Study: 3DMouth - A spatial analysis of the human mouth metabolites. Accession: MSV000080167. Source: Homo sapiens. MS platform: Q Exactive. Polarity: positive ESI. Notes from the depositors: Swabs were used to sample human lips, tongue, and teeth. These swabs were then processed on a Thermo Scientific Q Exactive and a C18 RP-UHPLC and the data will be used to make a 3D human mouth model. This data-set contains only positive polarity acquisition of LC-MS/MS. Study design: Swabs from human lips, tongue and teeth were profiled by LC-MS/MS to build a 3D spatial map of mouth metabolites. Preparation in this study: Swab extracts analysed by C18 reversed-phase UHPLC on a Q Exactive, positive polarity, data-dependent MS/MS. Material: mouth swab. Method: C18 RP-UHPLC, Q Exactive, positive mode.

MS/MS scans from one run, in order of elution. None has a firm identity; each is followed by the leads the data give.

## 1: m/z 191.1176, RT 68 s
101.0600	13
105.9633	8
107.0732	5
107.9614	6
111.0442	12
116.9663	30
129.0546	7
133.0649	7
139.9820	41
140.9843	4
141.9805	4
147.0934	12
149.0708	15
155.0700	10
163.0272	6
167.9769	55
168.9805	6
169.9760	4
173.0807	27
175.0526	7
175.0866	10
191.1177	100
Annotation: Tentative composition C11H15N2O+. A better scan would help confirm this. Some main peaks are unassigned, so the spectrum may be mixed.

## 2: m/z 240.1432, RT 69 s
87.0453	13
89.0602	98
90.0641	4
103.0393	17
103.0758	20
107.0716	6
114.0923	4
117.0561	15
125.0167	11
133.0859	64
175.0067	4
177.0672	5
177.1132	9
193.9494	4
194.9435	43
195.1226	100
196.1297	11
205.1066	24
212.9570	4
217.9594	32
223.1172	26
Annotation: Tentatively 2-[2-[2-(2-hydroxyethoxy)ethoxy]ethoxy]ethyl formate, O=COCCOCCOCCOCCO (C9H18O6, [M+NH4]+). Confidence 0.52.
Chance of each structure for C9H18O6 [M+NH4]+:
2-[2-[2-(2-hydroxyethoxy)ethoxy]ethoxy]ethyl formate, O=COCCOCCOCCOCCO: 0.52
something else: 0.48
Fragment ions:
223.1172: C9H19O6+ (loss of NH3)
205.1066: C9H17O5+ (loss of H2O + NH3)
195.1226: C8H19O5+ (loss of CH3NO)
177.1132: C8H17O4+ (loss of CH5NO2)
117.0561: C5H9O3+
107.0716: C4H11O3+
103.0758: C5H11O2+
103.0393: C4H7O3+
89.0602: C4H9O2+
87.0453: C4H7O2+

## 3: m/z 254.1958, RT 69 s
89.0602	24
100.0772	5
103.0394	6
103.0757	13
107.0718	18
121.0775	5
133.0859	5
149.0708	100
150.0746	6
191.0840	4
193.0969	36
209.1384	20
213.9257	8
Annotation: Tentative composition C11H28NO5+. A better scan would help confirm this. Some main peaks are unassigned, so the spectrum may be mixed.

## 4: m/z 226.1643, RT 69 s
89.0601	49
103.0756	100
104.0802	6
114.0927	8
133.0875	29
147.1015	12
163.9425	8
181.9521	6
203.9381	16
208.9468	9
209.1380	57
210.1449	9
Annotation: Likely COCCOCCOCCOCCO (C9H20O5, [M+NH4]+). Class: Organooxygen compounds. Confidence 0.81.
Chance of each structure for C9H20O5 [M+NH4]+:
COCCOCCOCCOCCO: 0.81
something else: 0.19
Fragment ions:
209.1380: C9H21O5+ (loss of NH3)
147.1015: C7H15O3+ (loss of C2H9NO2)
103.0756: C5H11O2+
89.0601: C4H9O2+

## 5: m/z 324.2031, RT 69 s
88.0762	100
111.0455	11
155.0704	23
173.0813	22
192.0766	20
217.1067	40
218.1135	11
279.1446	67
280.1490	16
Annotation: Candidate ion formulas, none certain: C14H30NO7+ 0.19. Mass differences fit C2H7N to 279.1446. Small ions: 88.0762 C4H10NO+.

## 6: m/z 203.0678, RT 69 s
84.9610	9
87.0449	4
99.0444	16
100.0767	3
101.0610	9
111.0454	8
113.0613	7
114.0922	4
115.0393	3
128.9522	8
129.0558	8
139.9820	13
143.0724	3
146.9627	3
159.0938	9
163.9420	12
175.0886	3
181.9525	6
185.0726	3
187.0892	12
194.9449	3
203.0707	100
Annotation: Tentative composition C12H11O3+. A better scan would help confirm this.

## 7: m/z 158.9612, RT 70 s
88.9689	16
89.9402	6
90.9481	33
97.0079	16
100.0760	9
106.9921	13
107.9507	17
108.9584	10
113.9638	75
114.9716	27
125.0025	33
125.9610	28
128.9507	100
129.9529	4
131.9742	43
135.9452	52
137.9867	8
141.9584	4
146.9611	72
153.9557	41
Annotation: Reads as inorganic or metal-containing ion. Confidence 0.80.

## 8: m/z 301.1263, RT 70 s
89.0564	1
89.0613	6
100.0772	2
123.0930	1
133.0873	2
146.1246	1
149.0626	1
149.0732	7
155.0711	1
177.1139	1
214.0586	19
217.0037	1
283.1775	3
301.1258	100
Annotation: C13H18N4NaO3+; most likely C13H18N4O3 as [M+Na]+. No structure assigned. Another ion of the same compound would help confirm this. Confidence 0.79.
Fragment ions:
301.1258: C13H18N4NaO3+ precursor
214.0586: C9H9N3NaO2+ (loss of C4H9NO)
149.0732: C8H9N2O+
123.0930: C7H11N2+
100.0772: C5H10NO+

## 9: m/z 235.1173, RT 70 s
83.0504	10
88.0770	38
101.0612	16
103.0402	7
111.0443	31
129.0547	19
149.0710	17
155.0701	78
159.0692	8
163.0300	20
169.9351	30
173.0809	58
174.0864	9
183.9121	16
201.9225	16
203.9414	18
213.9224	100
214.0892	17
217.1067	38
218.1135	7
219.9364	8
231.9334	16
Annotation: C10H19O6+; most likely C10H18O6 as [M+H]+. No structure assigned. Some main peaks are unassigned, so the spectrum may be mixed.

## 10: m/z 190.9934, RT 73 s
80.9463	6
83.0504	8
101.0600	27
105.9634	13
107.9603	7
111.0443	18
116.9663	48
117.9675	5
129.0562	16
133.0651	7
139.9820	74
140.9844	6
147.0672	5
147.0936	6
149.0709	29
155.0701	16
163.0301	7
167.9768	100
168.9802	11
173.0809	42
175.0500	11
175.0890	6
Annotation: Reads as inorganic or metal-containing ion. A better scan would help confirm this. Confidence 0.78.

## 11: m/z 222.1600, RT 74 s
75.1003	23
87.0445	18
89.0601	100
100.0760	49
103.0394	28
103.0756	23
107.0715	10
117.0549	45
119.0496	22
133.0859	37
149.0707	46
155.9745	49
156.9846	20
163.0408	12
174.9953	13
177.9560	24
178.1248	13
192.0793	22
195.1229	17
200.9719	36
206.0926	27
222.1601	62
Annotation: C12H20N3O+; most likely C12H19N3O as [M+H]+. No structure assigned.

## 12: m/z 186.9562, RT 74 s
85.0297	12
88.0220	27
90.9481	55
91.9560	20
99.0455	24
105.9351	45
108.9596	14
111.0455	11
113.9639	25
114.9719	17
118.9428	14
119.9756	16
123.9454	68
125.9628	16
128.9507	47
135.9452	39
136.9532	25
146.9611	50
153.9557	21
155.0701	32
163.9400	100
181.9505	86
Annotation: Reads as inorganic or metal-containing ion. Confidence 0.80.

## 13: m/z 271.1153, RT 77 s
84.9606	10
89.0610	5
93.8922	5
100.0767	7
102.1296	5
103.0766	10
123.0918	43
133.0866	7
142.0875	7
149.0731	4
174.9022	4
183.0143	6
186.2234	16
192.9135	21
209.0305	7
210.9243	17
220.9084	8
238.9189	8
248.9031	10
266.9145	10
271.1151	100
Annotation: The ion is C11H20NaO6+. Another ion of the same compound would help confirm this.

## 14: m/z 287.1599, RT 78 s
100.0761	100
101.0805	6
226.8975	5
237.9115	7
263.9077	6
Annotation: Candidate ion formulas, none certain: C13H23N2O5+ 0.10.

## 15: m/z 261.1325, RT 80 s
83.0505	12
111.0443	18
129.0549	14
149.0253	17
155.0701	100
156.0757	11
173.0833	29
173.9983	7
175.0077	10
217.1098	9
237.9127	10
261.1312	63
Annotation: Likely magnesium adduct ion: MgC12H19N3O2+. Confidence 0.65.

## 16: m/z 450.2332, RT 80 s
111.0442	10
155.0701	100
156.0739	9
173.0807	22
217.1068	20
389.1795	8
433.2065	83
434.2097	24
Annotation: Likely 1,4,7,14,17,20-hexaoxacyclohexacosane-8,13,21,26-tetrone, O=C1CCCCC(=O)OCCOCCOC(=O)CCCCC(=O)OCCOCCO1 (C20H32O10, [M+NH4]+). Class: Carboxylic acids and derivatives. Confidence 0.74.
Chance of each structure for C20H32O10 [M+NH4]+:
1,4,7,14,17,20-hexaoxacyclohexacosane-8,13,21,26-tetrone, O=C1CCCCC(=O)OCCOCCOC(=O)CCCCC(=O)OCCOCCO1: 0.74
something else: 0.26
Fragment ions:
433.2065: C20H33O10+ (loss of NH3)
389.1795: C18H29O9+ (loss of C2H7NO)
217.1068: C10H17O5+
173.0807: C8H13O4+
111.0442: C6H7O2+

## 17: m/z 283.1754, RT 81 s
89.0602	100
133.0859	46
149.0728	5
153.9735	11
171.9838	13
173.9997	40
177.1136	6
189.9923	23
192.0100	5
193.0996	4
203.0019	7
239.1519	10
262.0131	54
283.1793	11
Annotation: Tentatively Hexaethylene glycol, OCCOCCOCCOCCOCCOCCO (C12H26O7, [M+H]+). Class: Organooxygen compounds. Confidence 0.69.
Chance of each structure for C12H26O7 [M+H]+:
Hexaethylene glycol, OCCOCCOCCOCCOCCOCCO: 0.69
something else: 0.31
Fragment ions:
283.1793: C12H27O7+ precursor
239.1519: C10H23O6+ (loss of C2H4O)
177.1136: C8H17O4+
89.0602: C4H9O2+

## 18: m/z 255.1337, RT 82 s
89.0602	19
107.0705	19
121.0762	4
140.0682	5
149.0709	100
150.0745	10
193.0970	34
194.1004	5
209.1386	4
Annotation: Tentatively Cc1ccc(NC(=O)OCCOCCO)cc1N or a related isomer (C12H18N2O4, [M+H]+). Class: Benzene and substituted derivatives. Confidence 0.51.
Chance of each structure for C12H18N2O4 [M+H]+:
Cc1ccc(NC(=O)OCCOCCO)cc1N: 0.39
Cc1ccc(N)cc1NC(=O)OCCOCCO: 0.21
Cc1c(N)cccc1NC(=O)OCCOCCO: 0.15
something else: 0.25
Fragment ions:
193.0970: C10H13N2O2+ (loss of C2H6O2)
149.0709: C8H9N2O+
121.0762: C7H9N2+
107.0705: C4H11O3+
89.0602: C4H9O2+

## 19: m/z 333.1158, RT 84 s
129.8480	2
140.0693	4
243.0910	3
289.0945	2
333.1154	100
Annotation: Tentative composition C12H22NaO9+. A better scan would help confirm this.

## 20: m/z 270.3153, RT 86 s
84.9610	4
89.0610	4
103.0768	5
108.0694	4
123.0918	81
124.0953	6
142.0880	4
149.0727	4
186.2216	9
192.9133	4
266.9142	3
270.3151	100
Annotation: Tentative composition C18H40N+. A better scan would help confirm this.

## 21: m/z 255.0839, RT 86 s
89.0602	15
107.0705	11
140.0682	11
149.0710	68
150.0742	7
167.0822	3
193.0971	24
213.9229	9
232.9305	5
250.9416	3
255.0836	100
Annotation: Tentative composition C10H16NaO6+. Another ion of the same compound would help confirm this.

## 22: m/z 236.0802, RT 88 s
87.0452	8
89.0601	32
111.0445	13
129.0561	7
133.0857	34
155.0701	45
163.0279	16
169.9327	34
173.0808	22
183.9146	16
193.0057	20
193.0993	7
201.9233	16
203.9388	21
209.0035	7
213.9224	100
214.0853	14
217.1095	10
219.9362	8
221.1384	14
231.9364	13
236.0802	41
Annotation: Small ions: 89.0601 C4H9O2+, 87.0452 C4H7O2+. Possible markers: 89.0601 (polyethylene glycol unit).
